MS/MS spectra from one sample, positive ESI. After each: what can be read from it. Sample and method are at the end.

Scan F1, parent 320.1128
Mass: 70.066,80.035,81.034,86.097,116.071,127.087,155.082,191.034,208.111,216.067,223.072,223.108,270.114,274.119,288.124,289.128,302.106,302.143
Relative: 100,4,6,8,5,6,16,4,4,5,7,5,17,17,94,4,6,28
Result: Tentative composition C16H18NO6+. Retention time: 425 s.

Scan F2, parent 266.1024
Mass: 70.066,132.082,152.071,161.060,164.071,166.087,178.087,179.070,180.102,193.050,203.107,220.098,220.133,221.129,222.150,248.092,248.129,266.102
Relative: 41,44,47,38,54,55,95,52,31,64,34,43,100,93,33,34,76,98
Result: Tentative composition C13H16NO5+. (p = 0.83). Retention time: 425 s.
Peak formulas, by exact mass: 70.066 C4H8N+ (C9H8O5 lost) | 132.082 C9H10N+ (C4H6O5 lost) | 152.071 C8H10NO2+ (C5H6O3 lost) | 161.060 C10H9O2+ (C3H7NO3 lost) | 164.071 C9H10NO2+ (C4H6O3 lost) | 166.087 C9H12NO2+ (C4H4O3 lost) | 178.087 C10H12NO2+ (C3H4O3 lost) | 179.070 C10H11O3+ (C3H5NO2 lost) | 180.102 C10H14NO2+ (C3H2O3 lost) | 193.050 C10H9O4+ (C3H7NO lost) | 220.098 C12H14NO3+ (CH2O2 lost) | 266.102 precursor

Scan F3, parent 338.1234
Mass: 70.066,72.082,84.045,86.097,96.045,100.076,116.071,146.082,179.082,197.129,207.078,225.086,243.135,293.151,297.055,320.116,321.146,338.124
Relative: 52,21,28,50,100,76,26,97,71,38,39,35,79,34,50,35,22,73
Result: Tentative composition C16H20NO7+. A better scan would help confirm this. (p = 0.73). Retention time: 425 s.
Peak formulas, by exact mass: 70.066 C4H8N+ | 72.082 C4H10N+ | 84.045 C4H6NO+ | 86.097 C5H12N+ | 96.045 C5H6NO+ | 100.076 C5H10NO+ | 116.071 C5H10NO2+ | 146.082 C6H12NO3+ (C10H8O4 lost) | 338.124 precursor

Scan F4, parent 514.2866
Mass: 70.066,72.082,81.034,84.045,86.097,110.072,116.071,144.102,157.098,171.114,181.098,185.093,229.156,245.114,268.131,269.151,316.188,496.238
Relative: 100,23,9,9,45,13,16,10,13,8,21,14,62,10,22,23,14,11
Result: Tentative composition C23H40N5O8+. (p = 0.81). Retention time: 425 s.
Peak formulas, by exact mass: 70.066 C4H8N+ | 72.082 C4H10N+ | 81.034 C5H5O+ | 84.045 C4H6NO+ | 86.097 C5H12N+ | 110.072 C5H8N3+ | 116.071 C5H10NO2+ | 144.102 C7H14NO2+ | 157.098 C7H13N2O2+ | 171.114 C8H15N2O2+ | 181.098 C9H13N2O2+ | 185.093 C8H13N2O3+ | 229.156 C11H21N2O3+ | 245.114 C10H17N2O5+ | 268.131 C12H18N3O4+ | 269.151 C13H21N2O4+ | 316.188 C14H26N3O5+ (C9H14N2O3 lost)

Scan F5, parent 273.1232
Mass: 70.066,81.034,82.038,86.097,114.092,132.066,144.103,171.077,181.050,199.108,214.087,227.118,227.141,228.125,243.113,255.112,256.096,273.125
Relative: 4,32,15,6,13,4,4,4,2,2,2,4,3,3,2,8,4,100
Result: Tentative composition C15H17N2O3+. (p = 0.82). Retention time: 426 s.
Peak formulas, by exact mass: 70.066 C4H8N+ | 81.034 C5H5O+ (C10H12N2O2 lost) | 86.097 C5H12N+ (C10H5NO3 lost) | 114.092 C6H12NO+ (C9H5NO2 lost) | 132.066 C5H10NO3+ (C10H7N lost) | 171.077 C7H11N2O3+ (C8H6 lost) | 214.087 C13H12NO2+ (C2H5NO lost) | 243.113 C14H15N2O2+ (CH2O lost) | 273.125 precursor

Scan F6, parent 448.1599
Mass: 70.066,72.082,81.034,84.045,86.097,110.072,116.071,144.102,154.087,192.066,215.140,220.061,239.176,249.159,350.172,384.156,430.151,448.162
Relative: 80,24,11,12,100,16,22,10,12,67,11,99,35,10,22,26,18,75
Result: Neutral losses: H2O to 430.151. Fragments with one fitting formula: 154.087 C8H12NO2+, 144.102 C7H14NO2+, 116.071 C5H10NO2+, 110.072 C5H8N3+, 86.097 C5H12N+, 84.045 C4H6NO+, 81.034 C5H5O+, 72.082 C4H10N+, 70.066 C4H8N+. Often a marker: 110.072 (histidine immonium), 86.097 (leucine or isoleucine immonium), 70.066 (proline immonium); isomers are possible. No confident formula. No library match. Retention time: 426 s.

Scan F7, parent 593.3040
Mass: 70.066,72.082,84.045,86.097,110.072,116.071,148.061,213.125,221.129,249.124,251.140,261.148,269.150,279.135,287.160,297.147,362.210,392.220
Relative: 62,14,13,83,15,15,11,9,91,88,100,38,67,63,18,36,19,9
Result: Fragments with one fitting formula: 148.061 C5H10NO4+, 116.071 C5H10NO2+, 110.072 C5H8N3+, 86.097 C5H12N+, 84.045 C4H6NO+, 72.082 C4H10N+, 70.066 C4H8N+. Often a marker: 86.097 (leucine or isoleucine immonium), 70.066 (proline immonium); isomers are possible. No confident formula. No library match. Retention time: 426 s.

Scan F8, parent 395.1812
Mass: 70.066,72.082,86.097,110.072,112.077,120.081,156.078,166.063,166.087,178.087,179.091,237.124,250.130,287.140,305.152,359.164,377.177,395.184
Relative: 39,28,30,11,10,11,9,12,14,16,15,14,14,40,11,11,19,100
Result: Fragments with one fitting formula: 156.078 C6H10N3O2+, 120.081 C8H10N+, 112.077 C6H10NO+, 110.072 C5H8N3+, 86.097 C5H12N+, 72.082 C4H10N+, 70.066 C4H8N+. Often a marker: 120.081 (phenylalanine immonium), 110.072 (histidine immonium), 86.097 (leucine or isoleucine immonium); isomers are possible. No confident formula. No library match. Retention time: 426 s.

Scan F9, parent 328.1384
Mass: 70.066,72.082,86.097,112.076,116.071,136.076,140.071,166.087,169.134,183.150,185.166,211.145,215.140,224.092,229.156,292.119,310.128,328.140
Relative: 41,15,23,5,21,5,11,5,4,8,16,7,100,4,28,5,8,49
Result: Tentative composition C15H22NO7+. Another ion of the same compound would help confirm this. Retention time: 426 s.

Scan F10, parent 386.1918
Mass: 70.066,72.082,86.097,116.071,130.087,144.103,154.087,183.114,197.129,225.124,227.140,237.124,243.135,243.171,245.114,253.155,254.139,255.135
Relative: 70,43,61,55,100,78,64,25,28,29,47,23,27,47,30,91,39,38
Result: Likely formula C17H27N3O7 ([M+H]+, ion C17H28N3O7+). (p = 0.83). Retention time: 426 s.
Peak formulas, by exact mass: 70.066 C4H8N+ | 72.082 C4H10N+ | 86.097 C5H12N+ | 116.071 C5H10NO2+ | 130.087 C6H12NO2+ | 144.103 C7H14NO2+ | 154.087 C8H12NO2+ | 183.114 C9H15N2O2+ | 197.129 C10H17N2O2+ (C7H11NO5 lost) | 225.124 C11H17N2O3+ (C6H11NO4 lost) | 227.140 C11H19N2O3+ (C6H9NO4 lost) | 237.124 C12H17N2O3+ (C5H11NO4 lost) | 243.135 C11H19N2O4+ (C6H9NO3 lost) | 243.171 C12H23N2O3+ (C5H5NO4 lost) | 245.114 C10H17N2O5+ (C7H11NO2 lost) | 253.155 C13H21N2O3+ (C4H7NO4 lost) | 254.139 C13H20NO4+ (C4H8N2O3 lost) | 255.135 C12H19N2O4+ (C5H9NO3 lost)

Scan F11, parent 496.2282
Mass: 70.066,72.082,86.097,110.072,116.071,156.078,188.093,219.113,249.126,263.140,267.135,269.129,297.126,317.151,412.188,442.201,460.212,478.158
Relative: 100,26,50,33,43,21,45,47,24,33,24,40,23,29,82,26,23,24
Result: Fragments with one fitting formula: 156.078 C6H10N3O2+, 116.071 C5H10NO2+, 110.072 C5H8N3+, 86.097 C5H12N+, 70.066 C4H8N+. Often a marker: 110.072 (histidine immonium), 86.097 (leucine or isoleucine immonium), 70.066 (proline immonium); isomers are possible. No confident formula. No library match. Retention time: 427 s.

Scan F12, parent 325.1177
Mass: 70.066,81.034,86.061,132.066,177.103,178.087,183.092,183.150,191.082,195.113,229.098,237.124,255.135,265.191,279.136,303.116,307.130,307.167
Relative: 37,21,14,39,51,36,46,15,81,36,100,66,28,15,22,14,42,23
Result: Ranked ion formulas (unconfirmed): C18H17N2O4+ 0.59. If right, neutral C18H16N2O4, [M+H]+. Under C18H17N2O4+: fragments: 229.098 C13H13N2O2+, 191.082 C10H11N2O2+, 183.092 C12H11N2+, 178.087 C10H12NO2+, 177.103 C10H13N2O+, 132.066 C5H10NO3+, 86.061 C4H8NO+, 81.034 C5H5O+, 70.066 C4H8N+. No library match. Retention time: 427 s.

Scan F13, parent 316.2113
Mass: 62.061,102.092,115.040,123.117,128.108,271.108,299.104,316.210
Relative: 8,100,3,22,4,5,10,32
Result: Likely formula C16H29NO5 ([M+H]+, ion C16H30NO5+). Class: Fatty Acyls. (p = 0.89). Retention time: 427 s.
Structure candidates for C16H29NO5 [M+H]+, most likely first: 11% COC(=O)CCC(=O)OCCN1C(C)(C)CC(O)CC1(C)C | 3% CC1(C)CC(OC(=O)CCCC(=O)O)CC(C)(C)N1CCO (in silico) | 3% COC(=O)CCC(=O)OC1CC(C)(C)N(CCO)C(C)(C)C1 (in silico) | 83% none of these
Peak formulas, by exact mass: 62.061 C2H8NO+ | 102.092 C5H12NO+ | 123.117 C9H15+ (C7H15NO5 lost) | 316.210 precursor

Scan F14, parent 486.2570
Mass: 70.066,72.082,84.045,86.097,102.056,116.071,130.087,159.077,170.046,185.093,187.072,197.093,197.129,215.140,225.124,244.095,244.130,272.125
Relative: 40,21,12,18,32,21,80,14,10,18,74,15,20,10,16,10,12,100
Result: Fragments with one fitting formula: 170.046 C7H8NO4+, 159.077 C6H11N2O3+, 130.087 C6H12NO2+, 116.071 C5H10NO2+, 102.056 C4H8NO2+, 86.097 C5H12N+, 84.045 C4H6NO+, 72.082 C4H10N+, 70.066 C4H8N+. Often a marker: 86.097 (leucine or isoleucine immonium), 70.066 (proline immonium); isomers are possible. Ranked ion formulas (unconfirmed): C24H37N3NaO6+ 0.14. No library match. Retention time: 427 s.

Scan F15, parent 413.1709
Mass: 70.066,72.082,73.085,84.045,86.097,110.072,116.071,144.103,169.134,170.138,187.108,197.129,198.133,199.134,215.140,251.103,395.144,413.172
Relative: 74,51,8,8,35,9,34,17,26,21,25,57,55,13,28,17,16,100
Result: Tentative composition C22H25N2O6+. Another ion of the same compound would help confirm this. (p = 0.66). Retention time: 427 s.
Peak formulas, by exact mass: 70.066 C4H8N+ | 72.082 C4H10N+ | 84.045 C4H6NO+ | 86.097 C5H12N+ | 116.071 C5H10NO2+ | 144.103 C7H14NO2+ | 169.134 C9H17N2O+ | 187.108 C8H15N2O3+ | 197.129 C10H17N2O2+ | 215.140 C10H19N2O3+ (C12H6O3 lost) | 413.172 precursor

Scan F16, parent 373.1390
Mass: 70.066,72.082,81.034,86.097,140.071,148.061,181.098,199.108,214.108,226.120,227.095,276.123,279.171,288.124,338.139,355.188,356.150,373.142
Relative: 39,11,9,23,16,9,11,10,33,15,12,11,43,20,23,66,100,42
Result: Fragments with one fitting formula: 140.071 C7H10NO2+, 86.097 C5H12N+, 81.034 C5H5O+, 72.082 C4H10N+, 70.066 C4H8N+. Often a marker: 86.097 (leucine or isoleucine immonium), 70.066 (proline immonium); isomers are possible. No confident formula. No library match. Retention time: 427 s.

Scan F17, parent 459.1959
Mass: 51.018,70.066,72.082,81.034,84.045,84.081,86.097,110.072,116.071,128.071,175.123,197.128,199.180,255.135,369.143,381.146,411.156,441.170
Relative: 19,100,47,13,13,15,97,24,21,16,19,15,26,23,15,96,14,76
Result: Fragments with one fitting formula: 128.071 C6H10NO2+, 116.071 C5H10NO2+, 110.072 C5H8N3+, 86.097 C5H12N+, 84.081 C5H10N+, 84.045 C4H6NO+, 81.034 C5H5O+, 70.066 C4H8N+. Often a marker: 110.072 (histidine immonium), 86.097 (leucine or isoleucine immonium), 84.081 (lysine or pipecolate immonium); isomers are possible. No confident formula. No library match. Retention time: 427 s.

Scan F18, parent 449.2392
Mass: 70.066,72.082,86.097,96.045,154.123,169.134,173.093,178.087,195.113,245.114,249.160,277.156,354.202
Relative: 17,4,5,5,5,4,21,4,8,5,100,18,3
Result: Likely formula C22H32N4O6 ([M+H]+, ion C22H33N4O6+). (p = 0.84). Retention time: 427 s.
Peak formulas, by exact mass: 70.066 C4H8N+ | 86.097 C5H12N+ | 96.045 C5H6NO+ | 154.123 C9H16NO+ | 169.134 C9H17N2O+ | 173.093 C7H13N2O3+ | 178.087 C10H12NO2+ | 195.113 C10H15N2O2+ | 245.114 C10H17N2O5+ | 249.160 C14H21N2O2+ | 277.156 C15H21N2O3+ (C7H12N2O3 lost)

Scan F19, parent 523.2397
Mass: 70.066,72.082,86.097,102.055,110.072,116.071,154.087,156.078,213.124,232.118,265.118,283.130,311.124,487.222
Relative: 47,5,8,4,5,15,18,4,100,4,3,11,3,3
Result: Fragments with one fitting formula: 154.087 C8H12NO2+, 116.071 C5H10NO2+, 110.072 C5H8N3+, 86.097 C5H12N+, 70.066 C4H8N+. Often a marker: 70.066 (proline immonium); isomers are possible. Ranked ion formulas (unconfirmed): C24H35N4O9+ 0.15. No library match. Retention time: 427 s.

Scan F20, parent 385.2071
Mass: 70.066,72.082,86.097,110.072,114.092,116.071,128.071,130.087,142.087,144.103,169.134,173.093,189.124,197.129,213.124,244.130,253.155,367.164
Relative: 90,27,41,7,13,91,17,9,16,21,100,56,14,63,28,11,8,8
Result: Fragments with one fitting formula: 173.093 C7H13N2O3+, 169.134 C9H17N2O+, 144.103 C7H14NO2+, 142.087 C7H12NO2+, 130.087 C6H12NO2+, 128.071 C6H10NO2+, 116.071 C5H10NO2+, 114.092 C6H12NO+, 110.072 C5H8N3+, 86.097 C5H12N+, 72.082 C4H10N+, 70.066 C4H8N+. Often a marker: 86.097 (leucine or isoleucine immonium), 70.066 (proline immonium); isomers are possible. No confident formula. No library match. Retention time: 427 s.

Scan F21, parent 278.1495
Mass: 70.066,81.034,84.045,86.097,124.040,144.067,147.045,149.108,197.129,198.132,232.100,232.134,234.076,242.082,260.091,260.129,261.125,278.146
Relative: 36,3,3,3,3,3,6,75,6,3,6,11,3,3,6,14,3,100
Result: Neutral losses: C5H7NO3 to 149.108. Ranked ion formulas (unconfirmed): C14H20N3O3+ 0.90. If right, neutral C14H19N3O3, [M+H]+. Under C14H20N3O3+: peaks explained: 261.125 C14H17N2O3+, 197.129 C10H17N2O2+, 149.108 C9H13N2+, 147.045 C9H7O2+, 86.097 C5H12N+, 84.045 C4H6NO+, 81.034 C5H5O+, 70.066 C4H8N+. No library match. Retention time: 427 s.

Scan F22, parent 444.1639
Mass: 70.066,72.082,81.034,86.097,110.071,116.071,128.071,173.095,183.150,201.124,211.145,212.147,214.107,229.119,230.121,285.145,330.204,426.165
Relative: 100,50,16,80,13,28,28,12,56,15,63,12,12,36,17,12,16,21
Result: Fragments with one fitting formula: 128.071 C6H10NO2+, 116.071 C5H10NO2+, 110.071 C5H8N3+, 86.097 C5H12N+, 81.034 C5H5O+, 72.082 C4H10N+, 70.066 C4H8N+. Often a marker: 86.097 (leucine or isoleucine immonium), 70.066 (proline immonium); isomers are possible. No confident formula. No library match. Retention time: 427 s.

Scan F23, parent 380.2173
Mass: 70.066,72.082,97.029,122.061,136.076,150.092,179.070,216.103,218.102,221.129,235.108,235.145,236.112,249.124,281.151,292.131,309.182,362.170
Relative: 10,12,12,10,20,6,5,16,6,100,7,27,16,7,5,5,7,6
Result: Fragments with one fitting formula: 150.092 C9H12NO+, 136.076 C8H10NO+, 122.061 C7H8NO+, 97.029 C5H5O2+, 72.082 C4H10N+, 70.066 C4H8N+. Often a marker: 136.076 (tyrosine immonium); isomers are possible. Ranked ion formulas (unconfirmed): C19H30N3O5+ 0.38. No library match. Retention time: 428 s.

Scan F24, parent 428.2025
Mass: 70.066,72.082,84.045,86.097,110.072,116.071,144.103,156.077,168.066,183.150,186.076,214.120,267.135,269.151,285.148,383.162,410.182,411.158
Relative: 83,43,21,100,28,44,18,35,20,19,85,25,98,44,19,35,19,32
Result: Fragments with one fitting formula: 156.077 C6H10N3O2+, 144.103 C7H14NO2+, 116.071 C5H10NO2+, 110.072 C5H8N3+, 86.097 C5H12N+, 84.045 C4H6NO+, 72.082 C4H10N+, 70.066 C4H8N+. Often a marker: 110.072 (histidine immonium), 86.097 (leucine or isoleucine immonium), 84.045 (glutamate or glutamine fragment); isomers are possible. Ranked ion formulas (unconfirmed): C19H30N3O8+ 0.47. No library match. Retention time: 428 s.

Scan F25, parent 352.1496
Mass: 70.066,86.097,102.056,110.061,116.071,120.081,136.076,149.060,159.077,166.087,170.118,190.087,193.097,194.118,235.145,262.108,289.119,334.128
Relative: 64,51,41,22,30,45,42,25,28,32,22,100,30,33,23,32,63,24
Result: Ranked ion formulas (unconfirmed): C16H22N3O6+ 0.77. If right, neutral C16H21N3O6, [M+H]+. Under C16H22N3O6+: main product ions: 289.119 C15H17N2O4+, 262.108 C14H16NO4+, 235.145 C13H19N2O2+, 194.118 C11H16NO2+, 193.097 C10H13N2O2+, 190.087 C11H12NO2+, 170.118 C9H16NO2+, 166.087 C9H12NO2+, 159.077 C6H11N2O3+, 149.060 C9H9O2+, 136.076 C8H10NO+, 120.081 C8H10N+, 116.071 C5H10NO2+, 110.061 C6H8NO+, 102.056 C4H8NO2+, 86.097 C5H12N+, 70.066 C4H8N+. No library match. Retention time: 428 s.

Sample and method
Source given for the study: cereal vinegar sediment (food)
MS platform: Q Exactive HF-X
Sample metadata: material: cereal vinegar sediment; extract: 80% methanol; method: positive mode, HSS T3, Q Exactive HF-X
Data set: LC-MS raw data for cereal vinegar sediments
